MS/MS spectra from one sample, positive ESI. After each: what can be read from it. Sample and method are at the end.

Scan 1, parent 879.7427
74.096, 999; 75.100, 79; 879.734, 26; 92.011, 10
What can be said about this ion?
Ion formula C55H100NaO6+; adduct and structure open. This scan alone may not settle the call. Some main peaks are unassigned, so the spectrum may be mixed. The spectrum may be mixed. Retention 1535 s. Energy setting: 30.

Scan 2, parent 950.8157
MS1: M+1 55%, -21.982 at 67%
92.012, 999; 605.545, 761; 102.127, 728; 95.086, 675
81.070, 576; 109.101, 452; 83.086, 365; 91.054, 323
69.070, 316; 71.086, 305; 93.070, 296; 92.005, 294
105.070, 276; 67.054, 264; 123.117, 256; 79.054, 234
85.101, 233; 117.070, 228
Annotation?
Best ion formula, uncertain: C61H108NO6+. Retention 1547 s. Energy setting: 30.
Annotated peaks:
  123.117 C9H15+
  117.070 C9H9+
  109.101 C8H13+
  105.070 C8H9+
  95.086 C7H11+
  93.070 C7H9+
  91.054 C7H7+
  85.101 C6H13+
  83.086 C6H11+
  81.070 C6H9+
  79.054 C6H7+
  71.086 C5H11+
  69.070 C5H9+
  67.054 C5H7+

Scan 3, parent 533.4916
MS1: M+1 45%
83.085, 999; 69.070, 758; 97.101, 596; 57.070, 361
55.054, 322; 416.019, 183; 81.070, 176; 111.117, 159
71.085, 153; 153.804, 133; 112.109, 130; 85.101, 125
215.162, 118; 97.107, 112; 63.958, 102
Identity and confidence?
Best ion formula, uncertain: C35H65O3+. This ion alone may not settle the call. Retention 1550 s. Energy setting: 30.
Annotated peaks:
  111.117 C8H15+
  97.101 C7H13+
  85.101 C6H13+
  83.085 C6H11+
  81.070 C6H9+
  71.085 C5H11+
  69.070 C5H9+
  57.070 C4H9+
  55.054 C4H7+

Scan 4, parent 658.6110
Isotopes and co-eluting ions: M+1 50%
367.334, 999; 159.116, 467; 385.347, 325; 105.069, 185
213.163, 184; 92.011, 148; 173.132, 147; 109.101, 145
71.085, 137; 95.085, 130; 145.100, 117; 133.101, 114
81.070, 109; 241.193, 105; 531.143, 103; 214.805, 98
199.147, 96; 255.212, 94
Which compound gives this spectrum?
Ion formula C43H80NO3+; adduct and structure open. Likely class: Steroids and steroid derivatives. Retention 1553 s. Energy setting: 30.
Annotated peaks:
  213.163 C16H21+
  199.147 C15H19+
  173.132 C13H17+
  159.116 C12H15+
  145.100 C11H13+
  133.101 C10H13+
  109.101 C8H13+
  105.069 C8H9+
  95.085 C7H11+
  81.070 C6H9+
  71.085 C5H11+

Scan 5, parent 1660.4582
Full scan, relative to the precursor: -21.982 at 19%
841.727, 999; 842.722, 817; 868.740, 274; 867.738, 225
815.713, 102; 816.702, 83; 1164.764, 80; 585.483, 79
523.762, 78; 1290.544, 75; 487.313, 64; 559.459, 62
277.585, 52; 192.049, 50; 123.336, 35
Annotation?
Ion formula C104H196NaO12+; adduct and structure open. This ion alone may not settle the call. Some main peaks are unassigned, so the spectrum may be mixed. Retention 1558 s. Energy setting: 30.

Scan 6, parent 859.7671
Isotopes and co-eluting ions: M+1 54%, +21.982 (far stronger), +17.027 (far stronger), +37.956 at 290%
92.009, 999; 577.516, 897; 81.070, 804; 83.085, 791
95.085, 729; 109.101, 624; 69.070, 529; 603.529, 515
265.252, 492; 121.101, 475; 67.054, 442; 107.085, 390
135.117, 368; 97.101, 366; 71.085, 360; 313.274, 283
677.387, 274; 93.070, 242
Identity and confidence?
Low-mass fragments fit 135.117 C10H15+, 121.101 C9H13+, 109.101 C8H13+, 107.085 C8H11+, 97.101 C7H13+, 95.085 C7H11+, 93.070 C7H9+, 83.085 C6H11+, 81.070 C6H9+, 71.085 C5H11+, 69.070 C5H9+, 67.054 C5H7+. Retention 1569 s. Energy setting: 30.

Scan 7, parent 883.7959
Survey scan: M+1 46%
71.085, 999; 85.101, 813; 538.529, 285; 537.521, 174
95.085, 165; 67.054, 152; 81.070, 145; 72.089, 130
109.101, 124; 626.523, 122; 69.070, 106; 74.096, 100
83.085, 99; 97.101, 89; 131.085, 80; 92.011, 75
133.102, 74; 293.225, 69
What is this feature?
Best ion formula, uncertain: C57H104NO5+. Retention 1576 s. Energy setting: 30.

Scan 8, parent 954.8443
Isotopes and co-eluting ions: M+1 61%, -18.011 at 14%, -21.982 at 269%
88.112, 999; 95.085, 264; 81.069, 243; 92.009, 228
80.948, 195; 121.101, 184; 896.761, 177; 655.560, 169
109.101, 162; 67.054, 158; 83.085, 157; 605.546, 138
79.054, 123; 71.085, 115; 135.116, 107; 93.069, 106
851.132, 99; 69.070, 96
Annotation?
Ion formula C61H112NO6+; adduct and structure open. Likely class: Glycerolipids. This scan alone may not settle the call. Retention 1594 s. Energy setting: 30.
Annotated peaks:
  135.116 C10H15+
  121.101 C9H13+
  109.101 C8H13+
  95.085 C7H11+
  93.069 C7H9+
  83.085 C6H11+
  81.069 C6H9+
  79.054 C6H7+
  71.085 C5H11+
  69.070 C5H9+
  67.054 C5H7+

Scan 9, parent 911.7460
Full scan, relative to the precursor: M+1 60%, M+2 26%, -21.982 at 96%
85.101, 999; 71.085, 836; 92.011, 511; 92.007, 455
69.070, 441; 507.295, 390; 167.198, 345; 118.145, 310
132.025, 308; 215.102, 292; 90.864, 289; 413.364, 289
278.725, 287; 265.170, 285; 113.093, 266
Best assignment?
Ion formula C56H104KO6+; adduct and structure open. This ion alone may not settle the call. Some main peaks are unassigned, so the spectrum may be mixed. Retention 1595 s. Energy setting: 30.

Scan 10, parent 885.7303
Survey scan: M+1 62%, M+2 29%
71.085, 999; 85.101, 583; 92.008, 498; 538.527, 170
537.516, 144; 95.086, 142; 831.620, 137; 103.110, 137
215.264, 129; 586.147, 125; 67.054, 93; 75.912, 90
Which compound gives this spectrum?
Best ion formula, uncertain: C54H102KO6+. Retention 1600 s. Energy setting: 30.
Annotated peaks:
  95.086 C7H11+
  85.101 C6H13+
  71.085 C5H11+
  67.054 C5H7+

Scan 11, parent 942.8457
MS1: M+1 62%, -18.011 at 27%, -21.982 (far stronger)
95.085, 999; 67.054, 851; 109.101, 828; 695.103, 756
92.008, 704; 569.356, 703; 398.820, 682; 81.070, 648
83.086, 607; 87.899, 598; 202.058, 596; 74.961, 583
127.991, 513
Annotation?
Best ion formula, uncertain: C58H113NNaO6+. This ion alone may not settle the call. Retention 1600 s. Energy setting: 30.

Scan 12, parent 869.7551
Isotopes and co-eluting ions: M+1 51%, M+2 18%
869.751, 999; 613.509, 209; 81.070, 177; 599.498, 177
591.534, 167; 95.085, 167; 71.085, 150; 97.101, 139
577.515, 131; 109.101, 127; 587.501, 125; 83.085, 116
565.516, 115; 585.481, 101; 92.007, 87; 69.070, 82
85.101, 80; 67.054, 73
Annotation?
Ion formula C54H102NaO6+; adduct and structure open. Likely class: Glycerolipids. Retention 1601 s. Energy setting: 30.
Annotated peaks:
  869.751 precursor
  599.498 C37H68NaO4+
  591.534 C38H71O4+
  577.515 C35H70NaO4+
  109.101 C8H13+
  97.101 C7H13+
  95.085 C7H11+
  85.101 C6H13+
  83.085 C6H11+
  81.070 C6H9+
  71.085 C5H11+
  69.070 C5H9+
  67.054 C5H7+

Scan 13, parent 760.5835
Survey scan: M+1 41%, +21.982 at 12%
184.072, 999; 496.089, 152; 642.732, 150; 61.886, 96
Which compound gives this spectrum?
Ion C42H83NO8P+, likely [M+H]+ of C42H82NO8P; structure open. Likely class: Glycerophospholipids. Retention 1606 s. Energy setting: 30.
Annotated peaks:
  184.072 C5H15NO4P+

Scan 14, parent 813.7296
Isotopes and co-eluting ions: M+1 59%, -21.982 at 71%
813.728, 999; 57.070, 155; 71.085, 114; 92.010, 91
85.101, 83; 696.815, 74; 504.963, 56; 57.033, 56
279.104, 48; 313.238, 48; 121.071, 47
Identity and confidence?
Best ion formula, uncertain: C51H98NaO5+. Retention 1611 s. Energy setting: 30.
Annotated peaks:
  813.728 precursor
  85.101 C6H13+
  71.085 C5H11+
  57.070 C4H9+
  57.033 C3H5O+

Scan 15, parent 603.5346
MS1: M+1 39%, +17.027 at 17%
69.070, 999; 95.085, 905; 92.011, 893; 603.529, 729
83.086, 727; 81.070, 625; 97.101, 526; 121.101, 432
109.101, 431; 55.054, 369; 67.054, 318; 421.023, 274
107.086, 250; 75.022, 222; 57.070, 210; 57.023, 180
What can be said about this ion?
Low-mass fragments fit 121.101 C9H13+, 109.101 C8H13+, 97.101 C7H13+, 95.085 C7H11+, 83.086 C6H11+, 81.070 C6H9+, 69.070 C5H9+, 67.054 C5H7+, 57.070 C4H9+, 55.054 C4H7+. Retention 1645 s. Energy setting: 30.

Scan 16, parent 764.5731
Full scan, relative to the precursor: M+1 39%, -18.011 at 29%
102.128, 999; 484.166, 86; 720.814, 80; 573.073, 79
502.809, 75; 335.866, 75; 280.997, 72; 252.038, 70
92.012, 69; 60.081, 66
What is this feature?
Low-mass fragments fit 102.128 C6H16N+, 60.081 C3H10N+. Retention 1646 s. Energy setting: 30.

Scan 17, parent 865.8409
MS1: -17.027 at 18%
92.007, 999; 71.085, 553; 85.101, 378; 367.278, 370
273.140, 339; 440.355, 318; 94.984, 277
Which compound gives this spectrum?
Best ion formula, uncertain: C55H110NO5+. The selected precursor is its M+1 isotope peak. Retention 1652 s. Energy setting: 30.

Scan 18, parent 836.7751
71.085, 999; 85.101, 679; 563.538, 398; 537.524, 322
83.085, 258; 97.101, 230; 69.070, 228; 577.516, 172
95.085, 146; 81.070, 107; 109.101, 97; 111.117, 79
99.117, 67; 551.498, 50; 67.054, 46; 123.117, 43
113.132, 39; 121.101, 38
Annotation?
Low-mass fragments fit 111.117 C8H15+, 109.101 C8H13+, 99.117 C7H15+, 97.101 C7H13+, 95.085 C7H11+, 85.101 C6H13+, 83.085 C6H11+, 81.070 C6H9+, 71.085 C5H11+, 69.070 C5H9+. The spectrum may be mixed. Retention 1653 s. Energy setting: 30.

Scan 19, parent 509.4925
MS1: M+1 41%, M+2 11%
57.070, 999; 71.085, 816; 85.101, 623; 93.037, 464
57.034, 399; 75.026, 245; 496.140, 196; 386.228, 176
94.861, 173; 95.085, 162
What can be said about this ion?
Best ion formula, uncertain: C33H65O3+. Retention 1660 s. Energy setting: 30.
Annotated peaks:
  95.085 C7H11+
  85.101 C6H13+
  71.085 C5H11+
  57.070 C4H9+
  57.034 C3H5O+

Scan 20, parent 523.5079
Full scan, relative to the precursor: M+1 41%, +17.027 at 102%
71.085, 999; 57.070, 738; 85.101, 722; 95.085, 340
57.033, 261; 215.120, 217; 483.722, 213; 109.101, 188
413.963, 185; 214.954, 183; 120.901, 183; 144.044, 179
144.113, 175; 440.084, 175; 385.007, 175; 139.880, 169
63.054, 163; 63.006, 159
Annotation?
Best ion formula, uncertain: C34H67O3+. Retention 1661 s. Energy setting: 30.
Annotated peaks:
  109.101 C8H13+
  95.085 C7H11+
  85.101 C6H13+
  71.085 C5H11+
  57.070 C4H9+
  57.033 C3H5O+

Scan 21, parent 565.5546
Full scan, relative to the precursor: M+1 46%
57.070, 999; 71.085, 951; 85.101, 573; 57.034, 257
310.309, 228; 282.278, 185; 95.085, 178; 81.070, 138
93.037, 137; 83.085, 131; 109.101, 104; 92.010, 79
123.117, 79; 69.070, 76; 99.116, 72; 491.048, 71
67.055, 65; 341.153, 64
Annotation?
Candidate ion formulas, none certain: C37H73O3+, score 0.85. The first would be C37H72O3 as [M+H]+. Assuming C37H73O3+: peaks explained: 123.117 C9H15+, 109.101 C8H13+, 99.116 C7H15+, 95.085 C7H11+, 85.101 C6H13+, 83.085 C6H11+, 81.070 C6H9+, 71.085 C5H11+, 69.070 C5H9+, 67.055 C5H7+, 57.070 C4H9+, 57.034 C3H5O+. Retention 1662 s. Energy setting: 30.

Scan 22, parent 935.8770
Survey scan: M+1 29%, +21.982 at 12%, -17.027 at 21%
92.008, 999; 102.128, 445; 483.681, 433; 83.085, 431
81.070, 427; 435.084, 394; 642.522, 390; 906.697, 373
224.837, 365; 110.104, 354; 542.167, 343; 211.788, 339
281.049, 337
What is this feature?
Best ion formula, uncertain: C58H115N2O6+. This ion alone may not settle the call. Some main peaks are unassigned, so the spectrum may be mixed. Retention 1666 s. Energy setting: 30.

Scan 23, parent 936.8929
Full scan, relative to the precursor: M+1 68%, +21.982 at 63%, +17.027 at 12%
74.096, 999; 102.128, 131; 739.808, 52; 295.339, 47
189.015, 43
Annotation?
Best ion formula, uncertain: C59H118NO6+. Retention 1675 s. Energy setting: 30.

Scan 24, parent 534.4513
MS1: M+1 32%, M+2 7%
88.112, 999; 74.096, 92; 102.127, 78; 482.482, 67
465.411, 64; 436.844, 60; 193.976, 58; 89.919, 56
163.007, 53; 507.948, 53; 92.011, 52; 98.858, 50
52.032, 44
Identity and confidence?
Candidate ion formulas, none certain: C33H60NO4+, score 0.70. Assuming C33H60NO4+: assigned ions: 102.127 C6H16N+, 88.112 C5H14N+, 74.096 C4H12N+. Retention 1679 s. Energy setting: 30.

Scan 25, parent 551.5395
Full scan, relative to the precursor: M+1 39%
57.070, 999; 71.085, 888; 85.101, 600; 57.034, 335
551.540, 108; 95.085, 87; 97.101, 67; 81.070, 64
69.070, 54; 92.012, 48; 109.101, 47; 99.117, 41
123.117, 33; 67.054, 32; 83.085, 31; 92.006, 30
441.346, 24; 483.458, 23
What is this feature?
Candidate ion formulas, none certain: C36H71O3+, score 0.88. The first would be C36H70O3 as [M+H]+. Assuming C36H71O3+: fragments: 109.101 C8H13+, 99.117 C7H15+, 97.101 C7H13+, 95.085 C7H11+, 85.101 C6H13+, 81.070 C6H9+, 71.085 C5H11+, 69.070 C5H9+, 57.070 C4H9+, 57.034 C3H5O+. Retention 1683 s. Energy setting: 30.

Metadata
Organism or sample type: Mus musculus
Mass spectrometer: Thermo Q Exactive Orbitrap
Run details: time: 96 h; dose: 100 uM; strain: 3T3-L1; material: differentiated adipocytes (cultured cells); genotype: wild type; treatment: even-chain fatty acid mix (FA 16:0, FA 16:1(9Z))
Study: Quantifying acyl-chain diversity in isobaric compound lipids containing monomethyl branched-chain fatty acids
